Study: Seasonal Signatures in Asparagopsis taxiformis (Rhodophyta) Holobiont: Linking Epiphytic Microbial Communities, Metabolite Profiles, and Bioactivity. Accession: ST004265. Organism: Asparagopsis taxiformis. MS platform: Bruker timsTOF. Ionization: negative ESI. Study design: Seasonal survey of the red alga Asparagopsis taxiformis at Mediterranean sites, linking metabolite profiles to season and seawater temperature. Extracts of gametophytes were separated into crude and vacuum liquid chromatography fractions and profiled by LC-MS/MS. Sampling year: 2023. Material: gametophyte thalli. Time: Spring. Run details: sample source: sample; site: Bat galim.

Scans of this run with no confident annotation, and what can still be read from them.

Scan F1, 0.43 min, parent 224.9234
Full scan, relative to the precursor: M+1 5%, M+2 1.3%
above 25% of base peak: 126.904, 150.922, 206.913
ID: Likely inorganic or metal-containing ion.

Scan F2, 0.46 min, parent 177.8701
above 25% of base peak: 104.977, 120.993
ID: Likely inorganic or metal-containing ion. A better scan would help confirm this.

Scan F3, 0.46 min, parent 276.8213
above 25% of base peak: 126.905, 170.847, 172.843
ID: Likely inorganic or metal-containing ion. A better scan would help confirm this.

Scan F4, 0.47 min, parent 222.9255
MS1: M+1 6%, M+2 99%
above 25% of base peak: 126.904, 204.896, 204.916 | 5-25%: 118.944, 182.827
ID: Ion formula probably C5H4BrO5-. A better scan would help confirm this.

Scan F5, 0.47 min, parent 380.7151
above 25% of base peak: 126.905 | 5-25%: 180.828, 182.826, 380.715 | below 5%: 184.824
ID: Likely inorganic or metal-containing ion. A better scan would help confirm this.

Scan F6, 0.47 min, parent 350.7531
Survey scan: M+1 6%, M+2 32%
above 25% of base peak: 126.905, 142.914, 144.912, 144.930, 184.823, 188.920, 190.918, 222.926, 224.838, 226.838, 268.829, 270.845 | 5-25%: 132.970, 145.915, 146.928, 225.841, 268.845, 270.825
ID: Likely inorganic or metal-containing ion.

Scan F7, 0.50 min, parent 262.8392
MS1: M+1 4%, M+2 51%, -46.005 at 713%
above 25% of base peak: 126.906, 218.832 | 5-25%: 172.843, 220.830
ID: Likely inorganic or metal-containing ion.

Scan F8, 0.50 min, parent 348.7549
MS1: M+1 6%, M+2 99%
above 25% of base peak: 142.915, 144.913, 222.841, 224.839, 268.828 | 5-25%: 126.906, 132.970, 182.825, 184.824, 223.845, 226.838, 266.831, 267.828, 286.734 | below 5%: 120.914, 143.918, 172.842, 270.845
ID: Likely inorganic or metal-containing ion.

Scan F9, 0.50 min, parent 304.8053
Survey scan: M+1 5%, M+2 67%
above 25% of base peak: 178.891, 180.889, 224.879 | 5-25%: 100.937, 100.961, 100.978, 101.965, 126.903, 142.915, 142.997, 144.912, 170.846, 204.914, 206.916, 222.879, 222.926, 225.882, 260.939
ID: Likely inorganic or metal-containing ion.

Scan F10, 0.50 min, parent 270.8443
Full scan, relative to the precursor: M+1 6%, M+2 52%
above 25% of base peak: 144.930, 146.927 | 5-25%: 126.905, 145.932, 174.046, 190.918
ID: Likely inorganic or metal-containing ion.

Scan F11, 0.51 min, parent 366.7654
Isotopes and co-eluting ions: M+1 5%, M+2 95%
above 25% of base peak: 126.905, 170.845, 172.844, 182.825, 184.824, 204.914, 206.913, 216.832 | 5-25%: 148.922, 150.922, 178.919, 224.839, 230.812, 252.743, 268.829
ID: Likely inorganic or metal-containing ion.

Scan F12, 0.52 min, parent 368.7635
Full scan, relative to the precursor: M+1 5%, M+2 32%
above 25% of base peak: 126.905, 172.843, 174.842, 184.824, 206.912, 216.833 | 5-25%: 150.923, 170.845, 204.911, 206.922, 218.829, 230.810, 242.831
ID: Likely inorganic or metal-containing ion.

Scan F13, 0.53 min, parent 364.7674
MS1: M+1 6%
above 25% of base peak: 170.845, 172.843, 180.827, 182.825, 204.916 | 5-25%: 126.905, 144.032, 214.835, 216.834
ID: Likely inorganic or metal-containing ion.

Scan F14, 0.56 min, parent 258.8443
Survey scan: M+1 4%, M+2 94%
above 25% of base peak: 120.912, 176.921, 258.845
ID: Likely inorganic or metal-containing ion. A better scan would help confirm this.

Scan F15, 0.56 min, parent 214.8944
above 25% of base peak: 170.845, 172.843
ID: Likely inorganic or metal-containing ion. A better scan would help confirm this. The spectrum may be mixed.

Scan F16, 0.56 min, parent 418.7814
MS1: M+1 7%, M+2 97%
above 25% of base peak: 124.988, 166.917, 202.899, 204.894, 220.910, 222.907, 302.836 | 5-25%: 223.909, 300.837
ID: Likely inorganic or metal-containing ion. A better scan would help confirm this.

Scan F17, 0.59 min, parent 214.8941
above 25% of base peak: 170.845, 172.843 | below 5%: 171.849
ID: Likely inorganic or metal-containing ion. A better scan would help confirm this. The spectrum may be mixed.

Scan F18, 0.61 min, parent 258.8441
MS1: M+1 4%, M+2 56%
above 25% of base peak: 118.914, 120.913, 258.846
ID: Likely inorganic or metal-containing ion. A better scan would help confirm this.

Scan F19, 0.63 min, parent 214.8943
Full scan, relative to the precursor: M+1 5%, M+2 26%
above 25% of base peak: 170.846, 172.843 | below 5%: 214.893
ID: Likely inorganic or metal-containing ion. A better scan would help confirm this.

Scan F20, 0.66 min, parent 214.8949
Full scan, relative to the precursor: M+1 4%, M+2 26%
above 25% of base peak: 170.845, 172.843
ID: Likely inorganic or metal-containing ion. A better scan would help confirm this.

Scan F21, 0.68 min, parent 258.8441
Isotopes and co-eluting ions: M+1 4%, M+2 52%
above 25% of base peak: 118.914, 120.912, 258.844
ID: Likely inorganic or metal-containing ion. A better scan would help confirm this.

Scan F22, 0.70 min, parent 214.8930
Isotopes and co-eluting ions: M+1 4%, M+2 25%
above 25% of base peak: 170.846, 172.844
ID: Likely inorganic or metal-containing ion. A better scan would help confirm this.

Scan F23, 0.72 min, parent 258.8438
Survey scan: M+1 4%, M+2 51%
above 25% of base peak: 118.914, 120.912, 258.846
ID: Likely inorganic or metal-containing ion. A better scan would help confirm this.

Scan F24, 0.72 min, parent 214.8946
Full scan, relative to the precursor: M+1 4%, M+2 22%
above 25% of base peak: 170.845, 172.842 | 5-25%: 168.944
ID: Likely inorganic or metal-containing ion. A better scan would help confirm this.

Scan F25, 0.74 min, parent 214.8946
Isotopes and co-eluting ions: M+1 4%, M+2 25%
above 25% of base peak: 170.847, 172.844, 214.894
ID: Likely inorganic or metal-containing ion. A better scan would help confirm this.
